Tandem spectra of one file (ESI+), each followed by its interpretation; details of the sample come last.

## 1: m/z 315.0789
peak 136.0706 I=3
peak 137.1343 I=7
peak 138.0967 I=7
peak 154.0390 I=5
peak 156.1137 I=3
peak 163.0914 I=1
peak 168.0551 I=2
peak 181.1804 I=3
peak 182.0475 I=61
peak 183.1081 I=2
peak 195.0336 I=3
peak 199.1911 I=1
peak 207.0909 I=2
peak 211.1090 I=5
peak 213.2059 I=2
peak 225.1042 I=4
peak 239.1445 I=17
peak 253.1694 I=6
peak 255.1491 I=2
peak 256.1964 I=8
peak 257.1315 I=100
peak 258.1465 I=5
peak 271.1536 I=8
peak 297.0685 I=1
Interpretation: The ion is C10H16N2NaO8+. This scan alone may not settle the call. Much of the strong signal is not assigned to this ion. tR 2.0 min.

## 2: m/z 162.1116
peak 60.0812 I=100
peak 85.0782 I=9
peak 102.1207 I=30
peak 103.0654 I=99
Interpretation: Ion formula probably C7H16NO3+. This scan alone may not settle the call. Much of the strong signal is not assigned to this ion. tR 2.0 min.

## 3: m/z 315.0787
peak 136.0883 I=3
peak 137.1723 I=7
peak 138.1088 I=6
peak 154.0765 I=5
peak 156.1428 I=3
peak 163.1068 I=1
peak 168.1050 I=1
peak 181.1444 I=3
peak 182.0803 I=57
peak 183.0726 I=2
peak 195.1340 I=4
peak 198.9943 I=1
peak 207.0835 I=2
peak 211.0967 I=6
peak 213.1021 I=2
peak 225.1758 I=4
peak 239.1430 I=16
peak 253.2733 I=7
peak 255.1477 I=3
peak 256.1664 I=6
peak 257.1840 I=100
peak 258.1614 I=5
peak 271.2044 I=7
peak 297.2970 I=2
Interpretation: Ion formula probably C10H16N2NaO8+. This scan alone may not settle the call. Much of the strong signal is not assigned to this ion. tR 2.0 min.

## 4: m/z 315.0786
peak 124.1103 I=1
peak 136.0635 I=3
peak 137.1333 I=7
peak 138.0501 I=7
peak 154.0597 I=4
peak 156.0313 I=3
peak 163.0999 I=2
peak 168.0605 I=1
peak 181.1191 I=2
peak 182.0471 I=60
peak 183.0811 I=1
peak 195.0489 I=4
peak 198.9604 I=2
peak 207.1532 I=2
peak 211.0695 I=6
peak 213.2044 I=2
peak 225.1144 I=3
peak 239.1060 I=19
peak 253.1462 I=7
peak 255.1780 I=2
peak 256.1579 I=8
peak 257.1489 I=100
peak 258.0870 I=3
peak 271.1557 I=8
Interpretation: Ion formula probably C10H16N2NaO8+. This scan alone may not settle the call. Much of the strong signal is not assigned to this ion. tR 2.1 min.

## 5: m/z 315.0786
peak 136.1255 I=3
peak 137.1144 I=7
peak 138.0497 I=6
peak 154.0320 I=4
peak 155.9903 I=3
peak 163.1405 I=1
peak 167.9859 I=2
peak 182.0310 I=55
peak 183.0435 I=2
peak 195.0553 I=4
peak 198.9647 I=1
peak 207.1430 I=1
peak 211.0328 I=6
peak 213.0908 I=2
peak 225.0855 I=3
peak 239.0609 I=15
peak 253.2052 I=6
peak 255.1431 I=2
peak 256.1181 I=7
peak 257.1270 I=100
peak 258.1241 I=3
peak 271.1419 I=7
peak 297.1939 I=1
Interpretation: Ion formula probably C10H16N2NaO8+. This scan alone may not settle the call. Much of the strong signal is not assigned to this ion. tR 2.1 min.

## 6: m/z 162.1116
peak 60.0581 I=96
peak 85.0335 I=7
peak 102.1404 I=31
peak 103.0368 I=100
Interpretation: The ion is C7H16NO3+. This scan alone may not settle the call. Much of the strong signal is not assigned to this ion. tR 2.0 min.

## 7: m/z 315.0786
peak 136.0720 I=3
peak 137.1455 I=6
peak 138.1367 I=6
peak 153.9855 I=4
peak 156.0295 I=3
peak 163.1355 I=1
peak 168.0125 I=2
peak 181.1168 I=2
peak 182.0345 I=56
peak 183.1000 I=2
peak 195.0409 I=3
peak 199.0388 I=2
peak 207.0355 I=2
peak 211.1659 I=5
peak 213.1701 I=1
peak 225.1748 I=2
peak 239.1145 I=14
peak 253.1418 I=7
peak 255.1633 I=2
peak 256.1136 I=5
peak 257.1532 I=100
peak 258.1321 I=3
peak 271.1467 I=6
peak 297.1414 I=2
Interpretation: Ion formula probably C10H16N2NaO8+. This scan alone may not settle the call. Much of the strong signal is not assigned to this ion. tR 2.0 min.

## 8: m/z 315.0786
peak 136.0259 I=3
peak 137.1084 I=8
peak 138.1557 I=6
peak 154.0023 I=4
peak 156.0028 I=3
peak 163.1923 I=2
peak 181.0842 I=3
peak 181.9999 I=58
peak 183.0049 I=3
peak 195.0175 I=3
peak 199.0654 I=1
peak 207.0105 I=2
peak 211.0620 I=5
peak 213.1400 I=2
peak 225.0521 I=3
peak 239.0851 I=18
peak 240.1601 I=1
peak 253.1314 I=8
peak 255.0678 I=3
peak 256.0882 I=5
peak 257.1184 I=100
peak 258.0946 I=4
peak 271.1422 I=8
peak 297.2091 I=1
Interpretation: The ion is C10H16N2NaO8+. This scan alone may not settle the call. Much of the strong signal is not assigned to this ion. tR 2.0 min.

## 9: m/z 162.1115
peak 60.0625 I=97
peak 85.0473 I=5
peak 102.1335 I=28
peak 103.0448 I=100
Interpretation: Ion formula probably C7H16NO3+. This scan alone may not settle the call. Much of the strong signal is not assigned to this ion. tR 2.1 min.

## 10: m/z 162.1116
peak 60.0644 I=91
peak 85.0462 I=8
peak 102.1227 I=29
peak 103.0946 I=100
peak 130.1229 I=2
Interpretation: Ion formula probably C7H16NO3+. This scan alone may not settle the call. Much of the strong signal is not assigned to this ion. tR 2.1 min.

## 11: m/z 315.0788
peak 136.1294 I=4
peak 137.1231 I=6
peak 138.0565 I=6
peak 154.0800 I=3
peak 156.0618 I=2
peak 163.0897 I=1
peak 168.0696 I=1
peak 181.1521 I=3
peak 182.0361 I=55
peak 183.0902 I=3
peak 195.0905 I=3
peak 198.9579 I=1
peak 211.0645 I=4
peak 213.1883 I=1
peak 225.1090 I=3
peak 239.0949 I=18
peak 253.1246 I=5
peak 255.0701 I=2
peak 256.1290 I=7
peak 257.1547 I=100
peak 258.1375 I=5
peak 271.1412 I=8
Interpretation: Ion formula probably C10H16N2NaO8+. This scan alone may not settle the call. Much of the strong signal is not assigned to this ion. tR 2.0 min.

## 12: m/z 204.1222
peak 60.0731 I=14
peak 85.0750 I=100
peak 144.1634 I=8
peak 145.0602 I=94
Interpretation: The ion is C9H18NO4+. This scan alone may not settle the call. Much of the strong signal is not assigned to this ion. tR 2.0 min.

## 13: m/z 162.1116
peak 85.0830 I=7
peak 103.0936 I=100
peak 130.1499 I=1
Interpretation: Ion formula probably C7H16NO3+. This scan alone may not settle the call. Much of the strong signal is not assigned to this ion. tR 2.0 min.

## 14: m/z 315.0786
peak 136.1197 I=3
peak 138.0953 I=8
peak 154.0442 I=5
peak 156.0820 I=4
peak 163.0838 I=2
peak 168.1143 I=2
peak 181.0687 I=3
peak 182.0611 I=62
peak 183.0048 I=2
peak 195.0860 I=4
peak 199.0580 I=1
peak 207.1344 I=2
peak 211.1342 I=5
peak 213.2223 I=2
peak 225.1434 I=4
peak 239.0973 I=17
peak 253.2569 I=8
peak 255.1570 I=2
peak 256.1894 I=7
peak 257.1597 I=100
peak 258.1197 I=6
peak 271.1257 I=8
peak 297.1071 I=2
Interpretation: Ion formula probably C10H16N2NaO8+. This scan alone may not settle the call. Much of the strong signal is not assigned to this ion. tR 2.0 min.

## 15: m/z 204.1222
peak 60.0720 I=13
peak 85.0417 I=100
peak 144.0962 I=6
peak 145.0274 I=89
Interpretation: The ion is C9H18NO4+. This scan alone may not settle the call. Much of the strong signal is not assigned to this ion. tR 2.0 min.

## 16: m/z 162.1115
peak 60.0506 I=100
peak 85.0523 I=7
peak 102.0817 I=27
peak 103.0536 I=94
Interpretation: Ion formula probably C7H16NO3+. This scan alone may not settle the call. Much of the strong signal is not assigned to this ion. tR 2.1 min.

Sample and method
Species: Homo sapiens
Acquired on: LTQ Orbitrap Velos (Thermo Scientific)
This injection: material: maternal plasma
Project: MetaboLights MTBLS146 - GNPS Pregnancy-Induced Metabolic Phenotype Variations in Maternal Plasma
